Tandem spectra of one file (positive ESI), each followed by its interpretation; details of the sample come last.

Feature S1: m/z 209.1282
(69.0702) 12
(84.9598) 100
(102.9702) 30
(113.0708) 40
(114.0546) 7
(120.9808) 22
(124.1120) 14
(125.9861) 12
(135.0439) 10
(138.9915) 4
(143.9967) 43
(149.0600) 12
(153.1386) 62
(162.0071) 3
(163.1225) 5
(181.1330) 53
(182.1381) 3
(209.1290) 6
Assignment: Best ion formula, uncertain: C11H17N2O2+. Observed at 3.8 min.

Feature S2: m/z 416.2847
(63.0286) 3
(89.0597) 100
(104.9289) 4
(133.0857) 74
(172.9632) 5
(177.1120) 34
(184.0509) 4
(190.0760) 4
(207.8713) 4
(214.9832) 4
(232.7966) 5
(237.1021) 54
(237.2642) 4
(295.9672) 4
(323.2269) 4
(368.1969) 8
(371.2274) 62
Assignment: Ion C18H42NO9+, likely [M+NH4]+ of C18H38O9; structure open. Likely class: Organooxygen compounds. Observed at 3.8 min.
Possible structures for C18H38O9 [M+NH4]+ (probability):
3,6,9,12,15,18,21,24-octaoxahexacosan-1-ol, CCOCCOCCOCCOCCOCCOCCOCCOCCO, p=0.41
something else, p=0.59
Annotated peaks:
371.2274 = C16H35O9+ loss of C2H7N
177.1120 = C8H17O4+
133.0857 = C6H13O3+
89.0597 = C4H9O2+

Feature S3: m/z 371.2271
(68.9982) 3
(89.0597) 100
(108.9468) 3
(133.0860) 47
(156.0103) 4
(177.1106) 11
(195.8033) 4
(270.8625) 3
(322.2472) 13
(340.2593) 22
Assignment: [M+H]+ of C16H34O9; best candidate, uncertain: Octaethylene glycol, OCCOCCOCCOCCOCCOCCOCCOCCO. This ion alone may not settle the call. Observed at 3.9 min.
Annotated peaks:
133.0860 = C6H13O3+
89.0597 = C4H9O2+

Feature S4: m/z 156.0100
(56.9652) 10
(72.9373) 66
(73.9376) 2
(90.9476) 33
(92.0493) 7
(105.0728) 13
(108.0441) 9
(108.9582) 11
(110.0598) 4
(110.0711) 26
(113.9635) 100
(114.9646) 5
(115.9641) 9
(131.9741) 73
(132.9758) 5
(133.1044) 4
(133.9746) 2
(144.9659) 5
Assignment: Likely inorganic or metal-containing ion. Observed at 3.9 min.

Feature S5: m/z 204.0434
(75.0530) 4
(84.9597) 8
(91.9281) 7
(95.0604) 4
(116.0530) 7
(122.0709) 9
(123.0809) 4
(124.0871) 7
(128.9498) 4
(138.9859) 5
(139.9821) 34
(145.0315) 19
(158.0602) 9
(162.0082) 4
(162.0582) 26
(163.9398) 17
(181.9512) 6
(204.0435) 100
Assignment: Best ion formula, uncertain: C6H10N3O3S+. The call may need more than this one scan. Observed at 3.9 min.

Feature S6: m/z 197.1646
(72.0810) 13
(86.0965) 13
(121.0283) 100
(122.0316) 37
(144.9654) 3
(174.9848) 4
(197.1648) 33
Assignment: Best ion formula, uncertain: C11H21N2O+. The call may need more than this one scan. Some main peaks are unassigned, so the spectrum may be mixed. Observed at 4.0 min.

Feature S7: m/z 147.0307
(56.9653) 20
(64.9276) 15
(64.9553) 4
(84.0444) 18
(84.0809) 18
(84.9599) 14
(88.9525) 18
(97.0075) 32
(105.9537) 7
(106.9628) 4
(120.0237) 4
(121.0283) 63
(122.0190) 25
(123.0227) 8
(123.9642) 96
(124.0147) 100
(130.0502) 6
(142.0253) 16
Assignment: By mass alone: 84.0444 C4H6NO+. Often a marker: 84.0444 (glutamate or glutamine fragment); isomers are possible. Observed at 4.0 min.

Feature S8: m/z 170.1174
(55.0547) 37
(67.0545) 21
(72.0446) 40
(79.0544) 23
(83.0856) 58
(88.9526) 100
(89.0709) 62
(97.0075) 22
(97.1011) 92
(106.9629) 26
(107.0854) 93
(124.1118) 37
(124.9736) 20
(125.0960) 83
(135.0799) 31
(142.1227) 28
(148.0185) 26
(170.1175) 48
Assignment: Composition C9H16NO2+; not identified further. Observed at 4.0 min.
Annotated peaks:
170.1175 = C9H16NO2+ precursor
142.1227 = C8H16NO+ loss of CO
135.0799 = C9H11O+ loss of H2O + NH3
125.0960 = C8H13O+ loss of CH3NO
124.1118 = C8H14N+ loss of CH2O2
107.0854 = C8H11+ loss of CH5NO2
97.1011 = C7H13+ loss of C2H3NO2
83.0856 = C6H11+ loss of C3H5NO2
79.0544 = C6H7+ loss of C3H9NO2
72.0446 = C3H6NO+ loss of C6H10O
67.0545 = C5H7+ loss of C4H9NO2
55.0547 = C4H7+ loss of C5H9NO2

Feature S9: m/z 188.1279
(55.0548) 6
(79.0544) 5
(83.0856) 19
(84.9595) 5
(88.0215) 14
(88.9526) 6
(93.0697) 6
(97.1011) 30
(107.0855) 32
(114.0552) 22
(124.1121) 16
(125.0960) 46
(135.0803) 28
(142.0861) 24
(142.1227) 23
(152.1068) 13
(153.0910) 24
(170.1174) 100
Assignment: [M+H]+ of C9H17NO3; best candidate, uncertain: 9-amino-9-oxononanoic acid, NC(=O)CCCCCCCC(=O)O. Likely class: Fatty Acyls. Observed at 4.0 min.
Possible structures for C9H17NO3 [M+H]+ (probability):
9-amino-9-oxononanoic acid, NC(=O)CCCCCCCC(=O)O, p=0.51
8-amino-7-oxononanoic acid, CC(N)C(=O)CCCCCC(=O)O, p=0.07
8-amino-2-methyl-8-oxooctanoic acid, CC(CCCCCC(N)=O)C(=O)O, p=0.05
something else, p=0.37
Annotated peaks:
170.1174 = C9H16NO2+ loss of H2O
153.0910 = C9H13O2+ loss of H2O + NH3
152.1068 = C9H14NO+ loss of 2 H2O
142.1227 = C8H16NO+ loss of CH2O2
142.0861 = C7H12NO2+ loss of C2H6O
135.0803 = C9H11O+ loss of 2 H2O + NH3
125.0960 = C8H13O+ loss of CH5NO2
124.1121 = C8H14N+ loss of CH2O2 + H2O
114.0552 = C5H8NO2+ loss of C4H10O
107.0855 = C8H11+ loss of CH7NO3
97.1011 = C7H13+ loss of C2H5NO3
93.0697 = C7H9+ loss of C2H9NO3
83.0856 = C6H11+ loss of C3H7NO3
79.0544 = C6H7+ loss of C3H11NO3
55.0548 = C4H7+ loss of C5H11NO3

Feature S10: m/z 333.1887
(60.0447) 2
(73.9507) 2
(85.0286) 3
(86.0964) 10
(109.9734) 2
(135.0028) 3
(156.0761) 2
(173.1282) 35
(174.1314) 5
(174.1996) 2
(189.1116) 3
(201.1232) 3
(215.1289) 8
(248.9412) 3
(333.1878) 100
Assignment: By mass alone: 173.1282 C8H17N2O2+, 156.0761 C6H10N3O2+, 86.0964 C5H12N+, 85.0286 C4H5O2+, 60.0447 C2H6NO+. Often a marker: 86.0964 (leucine or isoleucine immonium); isomers are possible. Observed at 4.0 min.

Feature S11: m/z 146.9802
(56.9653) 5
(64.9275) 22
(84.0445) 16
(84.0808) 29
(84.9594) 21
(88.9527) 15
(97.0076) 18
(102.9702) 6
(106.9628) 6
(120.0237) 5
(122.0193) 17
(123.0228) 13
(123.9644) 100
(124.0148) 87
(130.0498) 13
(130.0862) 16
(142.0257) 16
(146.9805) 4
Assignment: No confident match or formula. Observed at 4.1 min.

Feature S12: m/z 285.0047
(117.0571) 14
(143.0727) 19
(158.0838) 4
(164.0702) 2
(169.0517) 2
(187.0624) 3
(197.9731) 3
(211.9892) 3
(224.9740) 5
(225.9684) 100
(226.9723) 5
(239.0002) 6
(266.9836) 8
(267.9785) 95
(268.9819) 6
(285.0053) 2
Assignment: Best ion formula, uncertain: C11H12BrN2O2+. What was isolated is the M+2 isotope of that ion. Observed at 4.1 min.

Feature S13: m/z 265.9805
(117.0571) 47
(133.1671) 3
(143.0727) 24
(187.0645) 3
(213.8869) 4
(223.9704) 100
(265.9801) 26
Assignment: Ion C11H9BrNO2+, likely [M+H]+ of C11H8BrNO2; structure open. Observed at 4.1 min.
Annotated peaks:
265.9801 = C11H9BrNO2+ precursor
223.9704 = C9H7BrNO+ loss of C2H2O
143.0727 = C10H9N+•
117.0571 = C8H7N+•

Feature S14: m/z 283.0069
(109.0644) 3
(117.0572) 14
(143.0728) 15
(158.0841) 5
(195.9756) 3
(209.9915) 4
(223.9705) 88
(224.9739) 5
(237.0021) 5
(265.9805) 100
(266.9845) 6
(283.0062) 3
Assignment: [M+H]+ of C11H11BrN2O2; a weak lead is 5-Bromo-tryptophan, NC(Cc1c[nH]c2ccc(Br)cc12)C(=O)O or something close to it. Likely class: Indoles and derivatives. Observed at 4.1 min.
Possible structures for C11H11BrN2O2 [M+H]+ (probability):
5-Bromo-tryptophan, NC(Cc1c[nH]c2ccc(Br)cc12)C(=O)O, p=0.22
2-amino-3-(6-bromo-1H-indol-3-yl)propanoic acid, NC(Cc1c[nH]c2cc(Br)ccc12)C(=O)O, p=0.18
something else, p=0.60
Annotated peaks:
283.0062 = C11H12BrN2O2+ precursor
265.9805 = C11H9BrNO2+ loss of NH3
237.0021 = C10H10BrN2+ loss of CH2O2
223.9705 = C9H7BrNO+ loss of C2H5NO
143.0728 = C10H9N+•
117.0572 = C8H7N+•

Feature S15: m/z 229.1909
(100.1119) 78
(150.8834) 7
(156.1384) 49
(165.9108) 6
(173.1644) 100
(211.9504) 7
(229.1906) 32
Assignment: [M+H]+ of C12H24N2O2, probably N-[6-(propanoylamino)hexyl]propanamide, CCC(=O)NCCCCCCNC(=O)CC. Likely class: Carboxylic acids and derivatives. Observed at 4.2 min.
Possible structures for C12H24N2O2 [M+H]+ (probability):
N-[6-(propanoylamino)hexyl]propanamide, CCC(=O)NCCCCCCNC(=O)CC, p=0.73
something else, p=0.27
Annotated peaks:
229.1906 = C12H25N2O2+ precursor
173.1644 = C9H21N2O+ from *NCCCCCCNC(=O)CC
156.1384 = C9H18NO+ from *CCCCCCNC(=O)CC
100.1119 = C6H14N+ loss of C6H11NO2

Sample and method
Species: Homo sapiens
MS platform: Q Exactive
Sample: dose: dilution factor 1; extract: 80% ethanol; method: C18 Polar column, Q Exactive, LC-MS/MS; material: serum (NIST SRM 1950)
Title: NIST 1950 Serum SRM serial dilution analyzed with Feature Based Molecular Networking
